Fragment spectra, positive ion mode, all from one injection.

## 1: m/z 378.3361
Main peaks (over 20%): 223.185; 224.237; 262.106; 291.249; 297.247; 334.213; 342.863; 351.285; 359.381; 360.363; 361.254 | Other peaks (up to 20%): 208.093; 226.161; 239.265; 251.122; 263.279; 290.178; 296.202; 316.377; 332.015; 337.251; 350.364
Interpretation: Ion formula C22H45NNaO2+; adduct and structure open. Another ion of the same compound would help confirm this. Much of the strong signal is not assigned to this ion. Retention time: 27.1 min.

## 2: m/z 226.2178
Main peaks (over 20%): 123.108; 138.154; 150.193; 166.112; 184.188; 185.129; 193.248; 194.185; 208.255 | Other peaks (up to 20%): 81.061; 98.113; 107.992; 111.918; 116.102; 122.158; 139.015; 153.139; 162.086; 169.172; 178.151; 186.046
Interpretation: Tentative composition C14H28NO+. This scan alone may not settle the call. Much of the strong signal is not assigned to this ion. Retention time: 26.6 min.

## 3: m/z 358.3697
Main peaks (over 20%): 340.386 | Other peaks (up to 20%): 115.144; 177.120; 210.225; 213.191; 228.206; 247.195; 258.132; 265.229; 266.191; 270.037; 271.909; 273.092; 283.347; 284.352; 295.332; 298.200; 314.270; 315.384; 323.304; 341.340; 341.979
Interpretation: Tentative composition C22H48NO2+. Retention time: 26.2 min.

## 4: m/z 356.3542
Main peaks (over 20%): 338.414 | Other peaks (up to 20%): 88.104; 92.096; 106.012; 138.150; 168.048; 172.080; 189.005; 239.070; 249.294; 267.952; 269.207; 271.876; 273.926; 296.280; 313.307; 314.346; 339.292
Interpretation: Ion formula C22H46NO2+; adduct and structure open. Much of the strong signal is not assigned to this ion. Retention time: 27.0 min.

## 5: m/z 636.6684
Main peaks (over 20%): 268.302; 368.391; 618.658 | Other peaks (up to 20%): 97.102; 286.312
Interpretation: Tentatively N-[(2S,3R)-3-hydroxyoctadecan-2-yl]tetracosanamide, CCCCCCCCCCCCCCCCCCCCCCCC(=O)NC(C)C(O)CCCCCCCCCCCCCCC or a related isomer (C42H85NO2, [M+H]+). Retention time: 26.2 min.
Candidates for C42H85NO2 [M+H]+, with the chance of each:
- N-[(2S,3R)-3-hydroxyoctadecan-2-yl]tetracosanamide, CCCCCCCCCCCCCCCCCCCCCCCC(=O)NC(C)C(O)CCCCCCCCCCCCCCC (0.53)
- N-(1-hydroxyoctadecan-2-yl)tetracosanamide, CCCCCCCCCCCCCCCCCCCCCCCC(=O)NC(CO)CCCCCCCCCCCCCCCC (0.05)
- other (0.42)
Peak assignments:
- 618.658 = C42H84NO+ (H2O lost)
- 368.391 = C24H50NO+
- 286.312 = C18H40NO+
- 268.302 = C18H38N+

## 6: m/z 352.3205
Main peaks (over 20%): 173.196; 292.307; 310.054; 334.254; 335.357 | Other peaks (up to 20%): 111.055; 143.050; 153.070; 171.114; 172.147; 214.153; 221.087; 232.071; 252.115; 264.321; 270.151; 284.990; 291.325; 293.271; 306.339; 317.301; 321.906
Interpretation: Tentative composition C20H43NNaO2+. Another ion of the same compound would help confirm this. Much of the strong signal is not assigned to this ion. Retention time: 26.5 min.

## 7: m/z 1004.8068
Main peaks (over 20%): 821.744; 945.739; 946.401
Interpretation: Ion formula C58H112NNaO8P+; adduct and structure open. This scan alone may not settle the call. Much of the strong signal is not assigned to this ion. Retention time: 27.3 min.

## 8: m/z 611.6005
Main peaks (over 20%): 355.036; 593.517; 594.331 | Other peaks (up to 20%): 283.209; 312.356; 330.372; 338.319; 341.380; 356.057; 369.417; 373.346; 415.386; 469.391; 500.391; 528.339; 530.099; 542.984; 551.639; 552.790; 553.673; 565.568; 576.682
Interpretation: Tentative composition C39H79O4+. This scan alone may not settle the call. Much of the strong signal is not assigned to this ion. Retention time: 26.1 min.

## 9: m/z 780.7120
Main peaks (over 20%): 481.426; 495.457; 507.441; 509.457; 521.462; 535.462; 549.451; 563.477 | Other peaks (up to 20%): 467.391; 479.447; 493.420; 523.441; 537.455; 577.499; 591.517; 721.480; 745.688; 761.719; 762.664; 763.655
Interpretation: Ion formula C48H94NO6+; adduct and structure open. Retention time: 27.1 min.

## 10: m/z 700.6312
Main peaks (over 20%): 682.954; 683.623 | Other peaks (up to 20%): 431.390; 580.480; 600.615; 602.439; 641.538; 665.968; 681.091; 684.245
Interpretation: Tentative composition C42H86NO4S+. This scan alone may not settle the call. Retention time: 27.2 min.

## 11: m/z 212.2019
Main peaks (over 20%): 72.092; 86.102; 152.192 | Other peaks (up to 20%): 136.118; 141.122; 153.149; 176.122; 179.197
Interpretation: Tentative composition C13H26NO+. Much of the strong signal is not assigned to this ion. Retention time: 26.8 min.

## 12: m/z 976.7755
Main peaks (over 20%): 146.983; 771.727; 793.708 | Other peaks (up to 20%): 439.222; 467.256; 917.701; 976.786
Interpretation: Tentatively the lipid PC 48:2 (C56H108NO8P, [M+Na]+). Retention time: 26.7 min.
Peak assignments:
- 976.786 = C56H108NNaO8P+ precursor
- 917.701 = C53H99NaO8P+ (C3H9N lost)
- 146.983 = C2H5NaO4P+

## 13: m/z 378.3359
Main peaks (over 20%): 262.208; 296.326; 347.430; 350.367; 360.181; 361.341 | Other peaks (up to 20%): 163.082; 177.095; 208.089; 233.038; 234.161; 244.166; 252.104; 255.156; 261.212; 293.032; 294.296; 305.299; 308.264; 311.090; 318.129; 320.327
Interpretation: Ion formula C22H45NNaO2+; adduct and structure open. Another ion of the same compound would help confirm this. Much of the strong signal is not assigned to this ion. Retention time: 26.2 min.

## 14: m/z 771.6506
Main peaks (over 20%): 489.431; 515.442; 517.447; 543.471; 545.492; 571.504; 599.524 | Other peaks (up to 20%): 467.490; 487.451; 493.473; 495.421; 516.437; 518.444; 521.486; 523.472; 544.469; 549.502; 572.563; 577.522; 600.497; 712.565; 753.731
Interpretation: Tentative composition C47H88NaO6+. Another ion of the same compound would help confirm this. Retention time: 26.8 min.

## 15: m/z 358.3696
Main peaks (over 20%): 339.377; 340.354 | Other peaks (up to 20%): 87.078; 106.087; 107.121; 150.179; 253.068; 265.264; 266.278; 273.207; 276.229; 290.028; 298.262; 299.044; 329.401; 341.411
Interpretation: Tentative composition C22H48NO2+. Retention time: 26.7 min.

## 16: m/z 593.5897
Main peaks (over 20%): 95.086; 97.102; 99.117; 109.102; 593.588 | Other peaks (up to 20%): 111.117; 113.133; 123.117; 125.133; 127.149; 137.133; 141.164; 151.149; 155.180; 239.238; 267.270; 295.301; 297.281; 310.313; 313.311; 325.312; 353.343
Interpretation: Tentative composition C39H77O3+. Another ion of the same compound would help confirm this. Retention time: 26.0 min.
Peak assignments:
- 593.588 = C39H77O3+ precursor
- 353.343 = C23H45O2+
- 325.312 = C21H41O2+
- 297.281 = C19H37O2+
- 295.301 = C20H39O+
- 267.270 = C18H35O+
- 239.238 = C16H31O+
- 155.180 = C11H23+
- 151.149 = C11H19+
- 141.164 = C10H21+
- 137.133 = C10H17+
- 127.149 = C9H19+
- 125.133 = C9H17+
- 123.117 = C9H15+
- 113.133 = C8H17+
- 111.117 = C8H15+
- 109.102 = C8H13+
- 99.117 = C7H15+
- 97.102 = C7H13+
- 95.086 = C7H11+

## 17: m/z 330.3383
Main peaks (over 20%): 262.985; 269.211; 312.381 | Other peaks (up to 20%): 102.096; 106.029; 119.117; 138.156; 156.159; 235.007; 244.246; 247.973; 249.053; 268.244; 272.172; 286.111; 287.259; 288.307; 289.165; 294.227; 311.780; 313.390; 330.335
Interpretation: Tentative composition C20H44NO2+. Much of the strong signal is not assigned to this ion. Retention time: 26.2 min.

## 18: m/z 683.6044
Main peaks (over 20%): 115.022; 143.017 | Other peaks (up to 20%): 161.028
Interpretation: Tentative composition C42H83O4S+. Retention time: 27.2 min.
Peak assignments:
- 161.028 = C6H9O3S+
- 143.017 = C6H7O2S+
- 115.022 = C5H7OS+

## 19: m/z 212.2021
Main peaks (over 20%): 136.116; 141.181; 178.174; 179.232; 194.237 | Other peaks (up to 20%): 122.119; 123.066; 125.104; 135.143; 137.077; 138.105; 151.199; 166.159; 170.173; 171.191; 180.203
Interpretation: Tentative composition C13H26NO+. This scan alone may not settle the call. Much of the strong signal is not assigned to this ion. Retention time: 26.4 min.

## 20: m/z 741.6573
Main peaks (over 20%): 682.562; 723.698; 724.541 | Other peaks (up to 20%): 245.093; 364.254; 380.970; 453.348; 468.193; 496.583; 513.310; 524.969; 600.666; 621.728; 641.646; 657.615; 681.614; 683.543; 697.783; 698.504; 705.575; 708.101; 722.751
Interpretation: Tentative composition C44H89N2O4S+. Another ion of the same compound would help confirm this. Retention time: 27.2 min.

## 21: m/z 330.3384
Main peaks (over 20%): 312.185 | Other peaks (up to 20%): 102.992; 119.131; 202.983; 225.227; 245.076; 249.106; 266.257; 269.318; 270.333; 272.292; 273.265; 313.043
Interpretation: Tentative composition C20H44NO2+. Much of the strong signal is not assigned to this ion. Retention time: 27.0 min.

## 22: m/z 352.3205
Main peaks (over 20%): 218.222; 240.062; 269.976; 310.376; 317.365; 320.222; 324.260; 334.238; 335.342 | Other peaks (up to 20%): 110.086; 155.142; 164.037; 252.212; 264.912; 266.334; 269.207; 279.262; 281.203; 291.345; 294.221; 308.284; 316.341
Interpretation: Tentative composition C20H43NNaO2+. Another ion of the same compound would help confirm this. Much of the strong signal is not assigned to this ion. Retention time: 27.0 min.

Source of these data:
Sample origin: Homo sapiens
MS platform: LTQ Orbitrap Velos
Sample: material: cells; time: 48 h; strain: HEK293T; treatment: GFP plasmid
Project: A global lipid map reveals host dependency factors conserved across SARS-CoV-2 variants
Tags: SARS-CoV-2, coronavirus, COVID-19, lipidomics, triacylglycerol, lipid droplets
